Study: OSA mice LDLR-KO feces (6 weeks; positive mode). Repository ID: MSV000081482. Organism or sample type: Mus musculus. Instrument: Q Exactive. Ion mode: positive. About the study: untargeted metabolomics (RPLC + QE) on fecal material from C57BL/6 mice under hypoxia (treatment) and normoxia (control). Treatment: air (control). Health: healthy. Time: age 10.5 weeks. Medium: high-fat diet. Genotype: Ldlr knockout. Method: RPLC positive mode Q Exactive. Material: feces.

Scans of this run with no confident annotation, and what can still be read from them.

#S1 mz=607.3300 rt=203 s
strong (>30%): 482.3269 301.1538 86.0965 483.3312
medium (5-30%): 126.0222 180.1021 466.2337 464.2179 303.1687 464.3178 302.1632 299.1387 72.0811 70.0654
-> Small ions: 86.0965 C5H12N+, 72.0811 C4H10N+, 70.0654 C4H8N+. Possible markers: 86.0965 (leucine or isoleucine immonium), 70.0654 (proline immonium).

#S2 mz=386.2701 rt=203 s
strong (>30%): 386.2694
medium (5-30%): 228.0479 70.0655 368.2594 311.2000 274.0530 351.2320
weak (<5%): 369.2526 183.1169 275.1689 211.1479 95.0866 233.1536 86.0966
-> Ion formula probably C24H36NO3+. A better scan would help confirm this. Confidence 0.68.
Annotated peaks: 70.0655 C4H8N+; 86.0966 C5H12N+; 95.0866 C7H11+; 183.1169 C14H15+; 211.1479 C16H19+; 233.1536 C15H21O2+; 311.2000 C21H27O2+; 351.2320 C24H31O2+; 368.2594 C24H34NO2+; 386.2694 C24H36NO3+ (precursor)

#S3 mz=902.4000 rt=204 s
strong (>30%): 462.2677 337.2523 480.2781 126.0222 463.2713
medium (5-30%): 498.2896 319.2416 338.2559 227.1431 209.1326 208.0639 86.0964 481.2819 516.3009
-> Small ions: 86.0964 C5H12N+.

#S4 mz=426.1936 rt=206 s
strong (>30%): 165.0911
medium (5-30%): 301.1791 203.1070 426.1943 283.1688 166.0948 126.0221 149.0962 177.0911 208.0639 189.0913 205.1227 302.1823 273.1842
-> Ion C21H32NO6S+, likely [M+H]+ of C21H31NO6S; structure open. Confidence 0.83.
Annotated peaks: 126.0221 C2H8NO3S+; 149.0962 C10H13O+; 165.0911 C10H13O2+; 177.0911 C11H13O2+; 189.0913 C12H13O2+; 203.1070 C13H15O2+; 205.1227 C13H17O2+; 208.0639 C7H14NO4S+; 273.1842 C18H25O2+; 283.1688 C19H23O2+; 301.1791 C19H25O3+; 426.1943 C21H32NO6S+ (precursor)

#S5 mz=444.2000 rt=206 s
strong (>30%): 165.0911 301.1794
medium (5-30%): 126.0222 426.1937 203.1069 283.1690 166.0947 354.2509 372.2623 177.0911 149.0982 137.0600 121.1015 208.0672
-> Small ions: 121.1015 C9H13+.

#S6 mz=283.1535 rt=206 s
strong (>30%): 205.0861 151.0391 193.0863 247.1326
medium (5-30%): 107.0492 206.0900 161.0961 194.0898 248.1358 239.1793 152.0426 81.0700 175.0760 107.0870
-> Ion C15H23O5+, likely [M+H]+ of C15H22O5; structure open. Confidence 0.85.
Annotated peaks: 81.0700 C6H9+; 107.0492 C7H7O+; 151.0391 C8H7O3+; 161.0961 C11H13O+; 193.0863 C11H13O3+; 205.0861 C12H13O3+; 247.1326 C15H19O3+

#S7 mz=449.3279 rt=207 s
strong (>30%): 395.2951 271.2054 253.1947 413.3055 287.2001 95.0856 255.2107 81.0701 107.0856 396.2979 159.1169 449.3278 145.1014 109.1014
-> Mass differences fit 2 H2O to 413.3055, 3 H2O to 395.2951. Small ions: 159.1169 C12H15+, 145.1014 C11H13+, 109.1014 C8H13+, 107.0856 C8H11+, 95.0856 C7H11+, 81.0701 C6H9+. Ranked ion formulas (unconfirmed): C26H46N2O2P+ 0.09.

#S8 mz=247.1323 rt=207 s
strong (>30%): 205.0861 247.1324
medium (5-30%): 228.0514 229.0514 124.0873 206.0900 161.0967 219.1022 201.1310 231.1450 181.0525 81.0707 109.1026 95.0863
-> Ion formula probably C15H19O3+. The call may need more than this one scan. Confidence 0.64.
Annotated peaks: 81.0707 C6H9+; 95.0863 C7H11+; 161.0967 C11H13O+; 205.0861 C12H13O3+; 219.1022 C13H15O3+; 247.1324 C15H19O3+ (precursor)

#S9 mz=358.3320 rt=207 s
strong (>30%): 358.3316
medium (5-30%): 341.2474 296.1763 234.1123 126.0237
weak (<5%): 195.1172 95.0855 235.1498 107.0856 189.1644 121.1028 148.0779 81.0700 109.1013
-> Small ions: 109.1013 C8H13+, 107.0856 C8H11+, 95.0855 C7H11+, 81.0700 C6H9+.

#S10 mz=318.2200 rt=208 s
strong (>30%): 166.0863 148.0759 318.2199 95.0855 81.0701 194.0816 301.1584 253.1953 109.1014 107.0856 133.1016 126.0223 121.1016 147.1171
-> Small ions: 147.1171 C11H15+, 133.1016 C10H13+, 121.1016 C9H13+, 109.1014 C8H13+, 107.0856 C8H11+, 95.0855 C7H11+, 81.0701 C6H9+. Ranked ion formulas (unconfirmed): C16H33NO3P+ 0.12.

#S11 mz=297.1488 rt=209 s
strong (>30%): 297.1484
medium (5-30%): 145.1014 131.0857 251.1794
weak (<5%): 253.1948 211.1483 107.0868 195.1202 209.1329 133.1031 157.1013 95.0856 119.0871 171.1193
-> Ion formula probably C19H21O3+. Confidence 0.75.
Annotated peaks: 95.0856 C7H11+; 107.0868 C8H11+; 131.0857 C10H11+; 145.1014 C11H13+; 157.1013 C12H13+; 209.1329 C16H17+; 211.1483 C16H19+; 297.1484 C19H21O3+ (precursor)

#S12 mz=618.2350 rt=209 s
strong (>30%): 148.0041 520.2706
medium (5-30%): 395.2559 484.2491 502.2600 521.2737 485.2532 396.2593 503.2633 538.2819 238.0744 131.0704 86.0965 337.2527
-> [M+Na]+ of C26H45NO10S2; a weak lead is 3-Sulfocholyltaurine, CC(CCC(=O)NCCS(=O)(=O)O)C1CCC2C3C(O)CC4CC(OS(=O)(=O)O)CCC4(C)C3CC(O)C12C or something close to it. Class: Steroids and steroid derivatives. Confidence 0.52.
Ranked candidates for C26H45NO10S2 [M+Na]+: 3-Sulfocholyltaurine, CC(CCC(=O)NCCS(=O)(=O)O)C1CCC2C3C(O)CC4CC(OS(=O)(=O)O)CCC4(C)C3CC(O)C12C, p=14%; CC(CCC(=O)NCCS(=O)(=O)O)C1CCC2C3C(OS(=O)(=O)O)CC4CC(O)CCC4(C)C3CC(O)C12C, p=9%; CC(CCC(=O)NCCS(=O)(=O)O)C1CCC2C3C(OS(=O)(=O)O)C(O)C4CC(O)CCC4(C)C3CCC12C, p=7%; none of these, p=70%
Annotated peaks: 86.0965 C5H12N+; 131.0704 C6H11O3+; 238.0744 C8H16NO5S+; 520.2706 C26H43NNaO6S+; 538.2819 C26H45NNaO7S+

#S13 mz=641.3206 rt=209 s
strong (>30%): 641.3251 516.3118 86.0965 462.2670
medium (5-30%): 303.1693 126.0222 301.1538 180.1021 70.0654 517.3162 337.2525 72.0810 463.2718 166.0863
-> Small ions: 86.0965 C5H12N+, 72.0810 C4H10N+, 70.0654 C4H8N+. Possible markers: 86.0965 (leucine or isoleucine immonium), 70.0654 (proline immonium).

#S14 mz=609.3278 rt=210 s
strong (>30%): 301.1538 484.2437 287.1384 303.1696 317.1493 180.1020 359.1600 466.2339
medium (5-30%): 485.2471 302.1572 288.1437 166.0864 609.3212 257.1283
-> Ion C33H45N4O7+, likely [M+H]+ of C33H44N4O7; structure open. Confidence 0.83.
Ranked candidates for C33H44N4O7 [M+H]+: CCC1=C(C)C(Cc2[nH]c(Cc3[nH]c(CC4NC(=O)C(C)=C4CCO)c(C)c3CCC(=O)O)c(CCC(=O)O)c2C)NC1=O, p=10%; none of these, p=90%
Annotated peaks: 166.0864 C9H12NO2+; 180.1020 C10H14NO2+; 257.1283 C15H17N2O2+; 287.1384 C16H19N2O3+; 301.1538 C17H21N2O3+; 303.1696 C17H23N2O3+; 317.1493 C17H21N2O4+; 359.1600 C19H23N2O5+; 466.2339 C26H32N3O5+; 484.2437 C26H34N3O6+

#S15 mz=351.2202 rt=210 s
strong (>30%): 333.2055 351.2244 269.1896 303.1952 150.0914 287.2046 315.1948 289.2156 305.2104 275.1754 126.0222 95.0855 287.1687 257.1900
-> Mass differences fit CH2O2 + H2O to 287.2046. Small ions: 95.0855 C7H11+.

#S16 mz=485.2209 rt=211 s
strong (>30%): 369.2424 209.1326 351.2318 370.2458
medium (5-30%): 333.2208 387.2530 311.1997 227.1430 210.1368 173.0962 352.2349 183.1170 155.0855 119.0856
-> Ion C24H37O8S+, likely [M+H]+ of C24H36O8S; structure open.

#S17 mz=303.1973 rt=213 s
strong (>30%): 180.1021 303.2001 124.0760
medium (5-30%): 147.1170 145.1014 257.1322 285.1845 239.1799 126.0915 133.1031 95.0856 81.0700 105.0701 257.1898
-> Ion formula probably C19H27O3+.

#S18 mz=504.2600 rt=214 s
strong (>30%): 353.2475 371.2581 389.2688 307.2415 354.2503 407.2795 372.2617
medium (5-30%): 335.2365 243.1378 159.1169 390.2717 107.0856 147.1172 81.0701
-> Ion C24H42NO8S+, likely [M+NH4]+ of C24H38O8S; structure open.

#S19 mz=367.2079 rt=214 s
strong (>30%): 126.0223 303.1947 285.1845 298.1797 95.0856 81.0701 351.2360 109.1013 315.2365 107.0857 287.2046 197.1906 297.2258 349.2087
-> Ion formula probably C18H32NaO6+. This ion alone may not settle the call. Confidence 0.72.
Annotated peaks: 81.0701 C6H9+; 95.0856 C7H11+; 107.0857 C8H11+; 109.1013 C8H13+; 197.1906 C13H25O+; 298.1797 C16H26O5+•; 303.1947 C17H28NaO3+

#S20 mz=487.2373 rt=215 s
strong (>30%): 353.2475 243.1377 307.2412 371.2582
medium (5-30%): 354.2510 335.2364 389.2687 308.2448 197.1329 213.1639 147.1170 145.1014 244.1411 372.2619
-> Ion C24H39O8S+, likely [M+H]+ of C24H38O8S; structure open.

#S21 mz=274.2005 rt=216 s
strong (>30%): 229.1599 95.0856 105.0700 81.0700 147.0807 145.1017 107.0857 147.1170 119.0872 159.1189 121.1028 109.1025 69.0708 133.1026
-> Small ions: 95.0856 C7H11+, 81.0700 C6H9+, 69.0708 C5H9+.

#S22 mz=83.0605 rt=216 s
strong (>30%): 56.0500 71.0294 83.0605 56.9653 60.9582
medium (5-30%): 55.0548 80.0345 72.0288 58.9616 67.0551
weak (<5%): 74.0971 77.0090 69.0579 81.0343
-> Ion formula C4H7N2+; adduct and structure open. A better scan would help confirm this. Some main peaks are unassigned, so the spectrum may be mixed.

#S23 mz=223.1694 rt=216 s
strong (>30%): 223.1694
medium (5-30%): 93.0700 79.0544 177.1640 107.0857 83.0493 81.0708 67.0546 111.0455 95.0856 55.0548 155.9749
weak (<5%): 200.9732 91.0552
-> Mass differences fit CH2O2 to 177.1640. Small ions: 107.0857 C8H11+, 95.0856 C7H11+, 93.0700 C7H9+, 91.0552 C7H7+, 81.0708 C6H9+, 79.0544 C6H7+, 67.0546 C5H7+, 55.0548 C4H7+. Possible markers: 91.0552 (benzyl or tropylium).

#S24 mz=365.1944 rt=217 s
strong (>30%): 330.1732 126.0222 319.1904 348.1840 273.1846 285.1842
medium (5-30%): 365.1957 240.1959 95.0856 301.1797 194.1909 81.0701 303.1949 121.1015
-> Ion formula probably C20H29O6+. Confidence 0.58.
Annotated peaks: 81.0701 C6H9+; 95.0856 C7H11+; 121.1015 C9H13+; 273.1846 C18H25O2+; 285.1842 C19H25O2+; 301.1797 C19H25O3+; 303.1949 C19H27O3+; 319.1904 C19H27O4+; 365.1957 C20H29O6+ (precursor)

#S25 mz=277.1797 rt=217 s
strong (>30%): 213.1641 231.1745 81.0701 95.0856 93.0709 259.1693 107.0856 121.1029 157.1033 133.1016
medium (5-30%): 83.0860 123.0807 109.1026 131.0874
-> Mass differences fit H2O to 259.1693, CH2O2 to 231.1745, CH2O2 + H2O to 213.1641. Small ions: 133.1016 C10H13+, 107.0856 C8H11+, 95.0856 C7H11+, 93.0709 C7H9+, 83.0860 C6H11+, 81.0701 C6H9+.

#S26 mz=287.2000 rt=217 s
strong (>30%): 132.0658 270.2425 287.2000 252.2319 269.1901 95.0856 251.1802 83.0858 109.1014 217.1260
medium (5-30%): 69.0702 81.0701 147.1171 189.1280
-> Ion formula probably C19H27O2+.

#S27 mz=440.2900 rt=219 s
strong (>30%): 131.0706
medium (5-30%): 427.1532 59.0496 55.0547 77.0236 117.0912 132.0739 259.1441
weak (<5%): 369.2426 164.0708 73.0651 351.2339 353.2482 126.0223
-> Small ions: 77.0236 C2H5O3+, 59.0496 C3H7O+, 55.0547 C4H7+. Ranked ion formulas (unconfirmed): C26H38N3O3+ 0.12.

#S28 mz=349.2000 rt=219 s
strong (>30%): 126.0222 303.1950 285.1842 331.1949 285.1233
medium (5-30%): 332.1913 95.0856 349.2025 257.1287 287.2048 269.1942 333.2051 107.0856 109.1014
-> Ion C20H29O5+, likely [M+H]+ of C20H28O5; structure open. Confidence 0.73.
Annotated peaks: 95.0856 C7H11+; 107.0856 C8H11+; 109.1014 C8H13+; 285.1842 C19H25O2+; 303.1950 C19H27O3+; 349.2025 C20H29O5+ (precursor)

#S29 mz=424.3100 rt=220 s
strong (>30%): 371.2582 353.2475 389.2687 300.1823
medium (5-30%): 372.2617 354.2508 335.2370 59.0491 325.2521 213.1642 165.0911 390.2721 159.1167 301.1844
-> Small ions: 159.1167 C12H15+, 59.0491 C3H7O+.
